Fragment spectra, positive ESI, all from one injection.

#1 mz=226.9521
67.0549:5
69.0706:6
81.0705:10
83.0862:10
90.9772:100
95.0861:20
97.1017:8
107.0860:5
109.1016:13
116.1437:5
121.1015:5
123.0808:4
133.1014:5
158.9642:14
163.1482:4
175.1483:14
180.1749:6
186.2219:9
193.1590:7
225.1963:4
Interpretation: Likely salt cluster ion: C3H3O6Na4+. A better scan would help confirm this. Eluted at 732 s.

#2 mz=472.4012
57.0707:46 C4H9+
69.0706:42 C5H9+
81.0706:54 C6H9+
83.0862:56 C6H11+
95.0861:85 C7H11+
97.1017:41 C7H13+
107.0860:30 C8H11+
109.1016:86 C8H13+
121.1016:47 C9H13+
123.0419:33
123.1171:55 C9H15+
125.0963:29 C8H13O+
135.1170:37 C10H15+
203.1280:35 C10H19O4+
229.1802:29 C13H25O3+
305.0939:58
361.1567:100
373.3103:31 C25H41O2+ loss of C2H13NO3
391.3211:36 C25H43O3+ loss of C2H11NO2
405.3365:31 C26H45O3+ loss of CH9NO2
417.2193:87
423.3477:43 C26H47O4+ loss of CH7NO
Interpretation: Likely formula C27H50O5 ([M+NH4]+, ion C27H54NO5+). Eluted at 732 s.

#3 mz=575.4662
57.0706:13 C4H9+
67.0550:12 C5H7+
69.0706:9 C5H9+
71.0862:10 C5H11+
81.0705:20 C6H9+
83.0862:10 C6H11+
85.1018:7 C6H13+
93.0704:6 C7H9+
95.0861:24 C7H11+
97.1016:8 C7H13+
107.0861:5 C8H11+
109.1016:15 C8H13+
121.1016:8 C9H13+
123.1172:8 C9H15+
133.1013:4 C10H13+
135.1171:5 C10H15+
137.1324:4 C10H17+
270.3156:19
313.2732:5 C19H37O3+
319.2245:57 C18H32NaO3+
320.2279:9
575.4643:100 precursor
Interpretation: Likely formula C34H64O5 ([M+Na]+, ion C34H64NaO5+). Eluted at 736 s.

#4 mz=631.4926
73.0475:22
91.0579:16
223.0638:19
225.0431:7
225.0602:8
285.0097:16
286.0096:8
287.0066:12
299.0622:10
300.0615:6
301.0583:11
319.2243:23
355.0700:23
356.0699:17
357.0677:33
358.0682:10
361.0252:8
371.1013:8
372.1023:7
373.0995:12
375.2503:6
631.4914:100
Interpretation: No confident match or formula. Eluted at 738 s.

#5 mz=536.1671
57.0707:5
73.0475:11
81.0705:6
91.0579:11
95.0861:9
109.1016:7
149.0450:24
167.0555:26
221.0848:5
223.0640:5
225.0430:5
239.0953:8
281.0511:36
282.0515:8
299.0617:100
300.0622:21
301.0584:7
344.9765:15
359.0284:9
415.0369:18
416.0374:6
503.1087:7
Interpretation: Small ions: 109.1016 C8H13+, 95.0861 C7H11+, 81.0705 C6H9+, 57.0707 C4H9+. Eluted at 739 s.

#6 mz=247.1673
124.0872:100 C6H10N3+ loss of C6H9N3
125.0905:6
225.0431:14
247.1677:6 precursor
Interpretation: Composition C12H19N6+; not identified further. A better scan would help confirm this. Eluted at 740 s.

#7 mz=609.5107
57.0706:43 C4H9+
71.0863:25 C5H11+
81.0705:28 C6H9+
95.0861:44 C7H11+
109.1016:22 C8H13+
169.1589:27 C11H21O+
183.1382:96 C11H19O2+
251.2371:38 C17H31O+
313.2738:76 C19H37O3+
327.0782:18
328.0817:16
353.2686:19 C21H37O4+
383.1409:34
384.1443:40
439.2037:36
440.2072:60
495.2666:34
496.2699:100
497.2728:22
552.3329:46
591.4993:52 C37H67O5+ loss of H2O
592.5020:21
Interpretation: Composition C37H69O6+; not identified further. Class: Glycerolipids. Eluted at 740 s.

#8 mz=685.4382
57.0706:11 C4H9+ (piece *C(C)(C)C)
59.0499:9 C3H7O+
69.0706:9 C5H9+
71.0862:9 C5H11+
73.0475:8
81.0706:9 C6H9+
83.0862:8 C6H11+
85.1018:8 C6H13+
87.0447:8
89.0603:9
95.0861:9 C7H11+
97.1018:7 C7H13+
107.0861:6 C8H11+
109.1016:17 C8H13+
121.1017:7 C9H13+
123.0421:6
123.0807:8 C8H11O+
123.1172:9 C9H15+
209.0828:9
359.0285:9
429.0906:6
685.4366:100 precursor
Interpretation: [M+Na]+ of C42H63O4P, probably Tris(2,4-di-tert-butylphenyl)phosphate, CC(C)(C)c1ccc(OP(=O)(Oc2ccc(C(C)(C)C)cc2C(C)(C)C)Oc2ccc(C(C)(C)C)cc2C(C)(C)C)c(C(C)(C)C)c1. Class: Organic phosphoric acids and derivatives. Another ion of the same compound would help confirm this. Eluted at 740 s.

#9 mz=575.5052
55.0550:18 C4H7+
57.0706:54 C4H9+
67.0550:46 C5H7+
69.0706:36 C5H9+
71.0863:42 C5H11+
81.0705:80 C6H9+
83.0862:43 C6H11+
85.1018:29 C6H13+
93.0704:18 C7H9+
95.0861:100 C7H11+
97.1017:29 C7H13+
107.0860:16 C8H11+
109.1016:60 C8H13+
121.1015:26 C9H13+
123.1171:31 C9H15+
133.1013:15 C10H13+
135.1170:20 C10H15+
137.1325:12 C10H17+
270.3156:62
313.2739:24 C19H37O3+
319.2245:25
575.5042:97 precursor
Interpretation: Likely formula C37H68O5 ([M+H-H2O]+, ion C37H67O4+). Eluted at 741 s.

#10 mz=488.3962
69.0706:31 C5H9+
81.0706:37 C6H9+
83.0862:33 C6H11+
95.0861:59 C7H11+
97.0653:22 C6H9O+
97.1017:29 C7H13+
107.0861:27 C8H11+
109.1016:50 C8H13+
121.1015:40 C9H13+
123.0420:21
123.1172:27 C9H15+
135.1170:30 C10H15+
149.1327:32 C11H17+
163.1483:51 C12H19+
173.1328:19 C13H17+
181.1589:30 C12H21O+
203.1280:21 C10H19O4+
245.1750:43 C13H25O4+
259.1906:100 C14H27O4+
273.2062:30 C15H29O4+
347.2947:25
379.3208:20 C24H43O3+ loss of C3H11NO3
Interpretation: Likely formula C27H50O6 ([M+NH4]+, ion C27H54NO6+). Eluted at 742 s.

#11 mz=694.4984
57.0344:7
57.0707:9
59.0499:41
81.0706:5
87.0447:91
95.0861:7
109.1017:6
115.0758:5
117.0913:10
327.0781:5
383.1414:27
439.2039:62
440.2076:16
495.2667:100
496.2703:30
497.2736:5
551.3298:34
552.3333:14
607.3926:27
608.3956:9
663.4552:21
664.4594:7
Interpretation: Precursor loses CH5N to 663.4552. Small ions: 109.1017 C8H13+, 95.0861 C7H11+, 87.0447 C4H7O2+, 81.0706 C6H9+, 59.0499 C3H7O+, 57.0707 C4H9+, 57.0344 C3H5O+. Eluted at 745 s.

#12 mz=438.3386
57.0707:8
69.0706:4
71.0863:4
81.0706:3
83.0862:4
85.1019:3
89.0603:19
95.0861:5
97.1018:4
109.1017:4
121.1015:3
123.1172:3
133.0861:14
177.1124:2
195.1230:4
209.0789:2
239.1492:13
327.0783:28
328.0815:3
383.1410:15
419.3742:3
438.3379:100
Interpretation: Small ions: 123.1172 C9H15+, 121.1015 C9H13+, 109.1017 C8H13+, 97.1018 C7H13+, 95.0861 C7H11+, 89.0603 C4H9O2+, 85.1019 C6H13+, 83.0862 C6H11+, 81.0706 C6H9+, 71.0863 C5H11+, 69.0706 C5H9+, 57.0707 C4H9+. Eluted at 748 s.

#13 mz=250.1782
59.0499:4 C3H7O+ loss of C10H18NNaO
81.0705:7 C6H9+ loss of C7H16NNaO2
95.0861:9 C7H11+ loss of C6H14NNaO2
107.0860:6 C8H11+ loss of C5H14NNaO2
109.1016:9 C8H13+ loss of C5H12NNaO2
119.0859:5 C9H11+ loss of C4H14NNaO2
121.1015:7 C9H13+ loss of C4H12NNaO2
123.0808:9 C8H11O+ loss of C5H14NNaO
123.1171:4 C9H15+ loss of C4H10NNaO2
124.0872:20
125.0905:15
133.1014:5 C10H13+ loss of C3H12NNaO2
135.1169:5 C10H15+ loss of C3H10NNaO2
137.0962:4 C9H13O+ loss of C4H12NNaO
145.1013:4 C11H13+ loss of C2H12NNaO2
147.1169:5 C11H15+ loss of C2H10NNaO2
161.0962:10
193.0838:22
226.0430:5
227.0224:5
248.2370:6
250.1778:100 precursor
Interpretation: Composition C13H25NNaO2+; not identified further. Another ion of the same compound would help confirm this. Eluted at 750 s.

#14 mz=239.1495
57.0706:5 C4H9+ loss of C6H14O6
69.0706:6 C5H9+ loss of C5H14O6
81.0705:6 C6H9+ loss of C4H14O6
83.0862:6 C6H11+ loss of C4H12O6
89.0603:100 C4H9O2+ loss of C6H14O4
95.0861:10 C7H11+ loss of C3H12O6
107.0859:5 C8H11+ loss of C2H12O6
109.1016:8 C8H13+ loss of C2H10O6
111.0444:5 C6H7O2+ loss of C4H16O4
113.0600:5 C6H9O2+ loss of C4H14O4
121.1015:8 C9H13+ loss of CH10O6
123.0807:15 C8H11O+ loss of C2H12O5
133.0861:52 C6H13O3+ loss of C4H10O3
135.1169:5
137.0962:6 C9H13O+ loss of CH10O5
151.0968:5 C6H15O4+ loss of C4H8O2
177.1122:6 C8H17O4+ loss of C2H6O2
179.1068:8
181.0858:5
195.1234:5 C8H19O5+ loss of C2H4O
200.2374:48
239.1485:16 precursor
Interpretation: Tentatively pentaethylene glycol, OCCOCCOCCOCCOCCO or a related isomer (C10H22O6, [M+H]+). Eluted at 751 s.
Ranked candidates for C10H22O6 [M+H]+: pentaethylene glycol, OCCOCCOCCOCCOCCO (0.48); something else (0.52)

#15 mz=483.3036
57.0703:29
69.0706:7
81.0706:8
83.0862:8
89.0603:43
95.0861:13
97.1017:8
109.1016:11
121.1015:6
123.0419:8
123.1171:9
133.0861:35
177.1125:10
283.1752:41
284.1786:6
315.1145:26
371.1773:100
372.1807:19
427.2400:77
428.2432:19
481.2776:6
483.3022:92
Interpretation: Precursor loses C4H8 to 427.2400. Small ions: 123.1171 C9H15+, 121.1015 C9H13+, 109.1016 C8H13+, 97.1017 C7H13+, 95.0861 C7H11+, 89.0603 C4H9O2+, 83.0862 C6H11+, 81.0706 C6H9+, 69.0706 C5H9+, 57.0703 C4H9+. Eluted at 754 s.

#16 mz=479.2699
57.0706:5 C4H9+
67.0550:2 C5H7+
69.0706:5 C5H9+
71.0862:3 C5H11+
81.0705:3 C6H9+
83.0862:5 C6H11+
85.1017:2 C6H13+
95.0861:6 C7H11+
97.0653:3
97.1016:4 C7H13+
99.0443:2
109.1015:6 C8H13+
111.1175:3 C8H15+
121.1014:2 C9H13+
123.0419:2
123.0807:4
123.1171:4 C9H15+
135.1171:2 C10H15+
151.1483:2 C11H19+
477.3565:20
477.3925:3
479.2686:100 precursor
Interpretation: Best ion formula, uncertain: C28H41NaO3P+. Another ion of the same compound would help confirm this. Eluted at 755 s.

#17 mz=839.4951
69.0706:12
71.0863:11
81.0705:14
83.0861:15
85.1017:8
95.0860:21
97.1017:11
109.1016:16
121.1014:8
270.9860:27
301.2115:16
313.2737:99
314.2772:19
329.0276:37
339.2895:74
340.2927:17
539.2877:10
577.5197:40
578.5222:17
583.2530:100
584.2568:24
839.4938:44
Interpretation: Small ions: 121.1014 C9H13+, 109.1016 C8H13+, 97.1017 C7H13+, 95.0860 C7H11+, 85.1017 C6H13+, 83.0861 C6H11+, 81.0705 C6H9+, 71.0863 C5H11+, 69.0706 C5H9+. Eluted at 759 s.

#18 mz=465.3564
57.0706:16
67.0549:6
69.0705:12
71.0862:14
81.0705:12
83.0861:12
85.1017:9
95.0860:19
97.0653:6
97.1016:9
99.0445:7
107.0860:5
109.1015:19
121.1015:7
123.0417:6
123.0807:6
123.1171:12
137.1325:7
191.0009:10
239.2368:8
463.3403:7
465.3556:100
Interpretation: Small ions: 137.1325 C10H17+, 123.1171 C9H15+, 121.1015 C9H13+, 109.1015 C8H13+, 107.0860 C8H11+, 99.0445 C5H7O2+, 97.1016 C7H13+, 97.0653 C6H9O+, 95.0860 C7H11+, 85.1017 C6H13+, 83.0861 C6H11+, 81.0705 C6H9+, 71.0862 C5H11+, 69.0705 C5H9+, 67.0549 C5H7+, 57.0706 C4H9+. Formula candidates: C26H50NaO5+, score 0.10. Eluted at 760 s.

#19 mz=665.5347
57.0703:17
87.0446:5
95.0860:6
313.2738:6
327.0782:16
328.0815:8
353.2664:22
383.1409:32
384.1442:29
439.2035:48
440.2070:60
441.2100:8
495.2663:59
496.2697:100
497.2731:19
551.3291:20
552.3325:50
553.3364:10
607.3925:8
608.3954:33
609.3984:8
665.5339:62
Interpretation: Small ions: 95.0860 C7H11+, 87.0446 C4H7O2+, 57.0703 C4H9+. Eluted at 760 s.

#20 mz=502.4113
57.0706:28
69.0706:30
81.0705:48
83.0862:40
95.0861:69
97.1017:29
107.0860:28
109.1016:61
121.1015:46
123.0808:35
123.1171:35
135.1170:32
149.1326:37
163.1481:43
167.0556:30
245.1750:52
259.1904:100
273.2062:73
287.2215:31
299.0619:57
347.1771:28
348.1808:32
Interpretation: Small ions: 163.1481 C12H19+, 149.1326 C11H17+, 135.1170 C10H15+, 123.1171 C9H15+, 121.1015 C9H13+, 109.1016 C8H13+, 107.0860 C8H11+, 97.1017 C7H13+, 95.0861 C7H11+, 83.0862 C6H11+, 81.0705 C6H9+, 69.0706 C5H9+, 57.0706 C4H9+. Eluted at 761 s.

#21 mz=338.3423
57.0706:19 C4H9+
67.0549:10 C5H7+
69.0706:26 C5H9+
71.0863:14 C5H11+
81.0705:18 C6H9+
83.0862:30 C6H11+
85.1019:10 C6H13+
95.0861:27 C7H11+
97.0654:9 C6H9O+
97.1017:29 C7H13+
100.0762:9 C5H10NO+
107.0860:10 C8H11+
109.1016:17 C8H13+
111.1172:14 C8H15+
114.0917:10 C6H12NO+
121.1014:14 C9H13+
123.1170:11 C9H15+
135.1171:16 C10H15+
149.1329:12 C11H17+ loss of C11H27NO
303.3050:24 C22H39+ loss of H2O + NH3
321.3154:27 C22H41O+ loss of NH3
338.3418:100 precursor
Interpretation: Likely formula C22H43NO ([M+H]+, ion C22H44NO+). Class: Fatty Acyls. Eluted at 762 s.

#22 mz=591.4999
57.0706:32 C4H9+
67.0549:20 C5H7+
69.0706:33 C5H9+
71.0862:30 C5H11+
81.0705:46 C6H9+
83.0861:28 C6H11+
85.1018:15 C6H13+
93.0704:18 C7H9+
95.0860:50 C7H11+
109.1016:32 C8H13+
121.1014:20 C9H13+
123.1170:16 C9H15+
135.1169:23 C10H15+
153.1275:47 C10H17O+
169.1588:25 C11H21O+
183.1381:60 C11H19O2+
233.2266:11 C17H29+
251.2370:31 C17H31O+
261.2214:13 C18H29O+
279.2319:51 C18H31O2+
313.2734:13 C19H37O3+
591.4990:100 precursor
Interpretation: Best ion formula, uncertain: C37H67O5+. Eluted at 762 s.

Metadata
Listed for the study as a whole: Synechococcus, environmental samples
Acquired on: Q Exactive HF-X
Preparation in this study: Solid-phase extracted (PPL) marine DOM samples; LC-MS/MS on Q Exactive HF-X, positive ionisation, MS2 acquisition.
Method: positive mode, MS2, Q Exactive HF-X
Title: DOM Interlab-LCMS 2021 - lab 18
Accession: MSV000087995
